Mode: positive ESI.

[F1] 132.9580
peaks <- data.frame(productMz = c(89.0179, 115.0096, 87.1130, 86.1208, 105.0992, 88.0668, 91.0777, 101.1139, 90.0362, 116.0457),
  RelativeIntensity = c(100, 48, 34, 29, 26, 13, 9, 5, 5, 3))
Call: Reads as inorganic or metal-containing ion. This scan alone may not settle the call. Estimated probability 0.61. Retention 360 s.

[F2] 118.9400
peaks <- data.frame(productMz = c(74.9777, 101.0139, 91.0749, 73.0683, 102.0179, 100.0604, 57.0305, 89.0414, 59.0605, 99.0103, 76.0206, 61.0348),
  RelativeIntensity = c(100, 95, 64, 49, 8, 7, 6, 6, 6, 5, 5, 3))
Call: Reads as inorganic or metal-containing ion. This scan alone may not settle the call. Estimated probability 0.78. Retention 360 s.

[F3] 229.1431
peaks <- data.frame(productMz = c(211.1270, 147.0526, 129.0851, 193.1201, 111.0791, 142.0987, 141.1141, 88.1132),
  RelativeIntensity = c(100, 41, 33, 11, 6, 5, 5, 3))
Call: Ion formula probably C12H21O4+. This scan alone may not settle the call. Much of the strong signal is not assigned to this ion. Retention 361 s.

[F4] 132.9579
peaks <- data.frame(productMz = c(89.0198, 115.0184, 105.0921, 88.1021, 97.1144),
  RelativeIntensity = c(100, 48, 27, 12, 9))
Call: Reads as inorganic or metal-containing ion. This scan alone may not settle the call. Estimated probability 0.67. Retention 361 s.

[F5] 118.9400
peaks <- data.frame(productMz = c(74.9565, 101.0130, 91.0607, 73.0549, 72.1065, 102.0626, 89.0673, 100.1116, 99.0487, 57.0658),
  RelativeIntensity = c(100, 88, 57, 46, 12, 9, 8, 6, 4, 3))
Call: Reads as inorganic or metal-containing ion. This scan alone may not settle the call. Estimated probability 0.78. Retention 361 s.

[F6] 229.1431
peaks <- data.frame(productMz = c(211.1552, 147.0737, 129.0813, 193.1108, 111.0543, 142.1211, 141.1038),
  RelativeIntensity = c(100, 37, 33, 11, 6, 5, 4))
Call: Ion formula probably C12H21O4+. This scan alone may not settle the call. Much of the strong signal is not assigned to this ion. Retention 362 s.

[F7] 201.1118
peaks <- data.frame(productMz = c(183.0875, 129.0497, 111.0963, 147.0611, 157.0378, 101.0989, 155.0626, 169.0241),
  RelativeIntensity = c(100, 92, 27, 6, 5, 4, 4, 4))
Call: Ion formula probably C10H17O4+. This scan alone may not settle the call. Much of the strong signal is not assigned to this ion. Retention 362 s.

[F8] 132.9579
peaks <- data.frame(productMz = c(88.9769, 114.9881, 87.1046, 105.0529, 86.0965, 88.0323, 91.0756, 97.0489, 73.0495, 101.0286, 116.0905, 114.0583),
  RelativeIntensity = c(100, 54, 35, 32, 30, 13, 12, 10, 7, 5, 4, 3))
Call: Reads as inorganic or metal-containing ion. This scan alone may not settle the call. Estimated probability 0.77. Retention 362 s.

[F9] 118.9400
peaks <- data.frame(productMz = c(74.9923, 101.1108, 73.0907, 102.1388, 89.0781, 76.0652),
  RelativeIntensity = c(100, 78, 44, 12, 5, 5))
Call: Reads as inorganic or metal-containing ion. This scan alone may not settle the call. Estimated probability 0.78. Retention 362 s.

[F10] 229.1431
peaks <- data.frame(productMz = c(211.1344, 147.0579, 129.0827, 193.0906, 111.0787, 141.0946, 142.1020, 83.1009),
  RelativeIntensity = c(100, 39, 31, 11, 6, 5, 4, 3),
  ann = c("C12H19O3+", NA, NA, NA, NA, NA, NA, NA))
Call: Likely formula C12H20O4 ([M+H]+, ion C12H21O4+). Estimated probability 0.71. Retention 363 s.

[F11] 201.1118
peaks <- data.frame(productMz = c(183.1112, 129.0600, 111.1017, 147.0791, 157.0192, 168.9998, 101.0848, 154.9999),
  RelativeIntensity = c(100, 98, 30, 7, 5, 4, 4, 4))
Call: Ion formula probably C10H17O4+. This scan alone may not settle the call. Much of the strong signal is not assigned to this ion. Retention 363 s.

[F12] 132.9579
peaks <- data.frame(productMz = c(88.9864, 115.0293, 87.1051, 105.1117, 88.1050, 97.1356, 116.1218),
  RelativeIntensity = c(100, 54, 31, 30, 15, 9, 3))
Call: Reads as inorganic or metal-containing ion. This scan alone may not settle the call. Estimated probability 0.66. Retention 363 s.

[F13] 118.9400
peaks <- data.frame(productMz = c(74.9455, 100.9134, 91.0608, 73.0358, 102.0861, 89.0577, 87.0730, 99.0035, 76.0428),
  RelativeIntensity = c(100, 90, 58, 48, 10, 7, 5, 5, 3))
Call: Reads as inorganic or metal-containing ion. This scan alone may not settle the call. Estimated probability 0.78. Retention 363 s.

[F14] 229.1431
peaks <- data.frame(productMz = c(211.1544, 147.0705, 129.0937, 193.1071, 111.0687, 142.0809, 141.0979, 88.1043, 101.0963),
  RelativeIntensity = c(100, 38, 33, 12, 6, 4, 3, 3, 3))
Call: Composition C12H21O4+; not identified further. This scan alone may not settle the call. Much of the strong signal is not assigned to this ion. Retention 364 s.

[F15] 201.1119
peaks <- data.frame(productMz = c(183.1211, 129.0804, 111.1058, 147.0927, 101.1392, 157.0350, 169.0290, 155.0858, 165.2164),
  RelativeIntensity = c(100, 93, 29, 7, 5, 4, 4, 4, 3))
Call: Ion formula probably C10H17O4+. This scan alone may not settle the call. Much of the strong signal is not assigned to this ion. Retention 364 s.

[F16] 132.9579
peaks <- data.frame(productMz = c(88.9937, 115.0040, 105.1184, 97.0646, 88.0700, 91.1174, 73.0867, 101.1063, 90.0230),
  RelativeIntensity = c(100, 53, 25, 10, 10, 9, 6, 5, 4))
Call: Reads as inorganic or metal-containing ion. This scan alone may not settle the call. Estimated probability 0.71. Retention 364 s.

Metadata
Organism: Homo sapiens
Mass spectrometer: LTQ Orbitrap Velos (Thermo Scientific)
Preparation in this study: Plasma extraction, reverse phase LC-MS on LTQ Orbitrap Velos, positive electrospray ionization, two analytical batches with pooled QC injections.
Run details: material: maternal plasma
Data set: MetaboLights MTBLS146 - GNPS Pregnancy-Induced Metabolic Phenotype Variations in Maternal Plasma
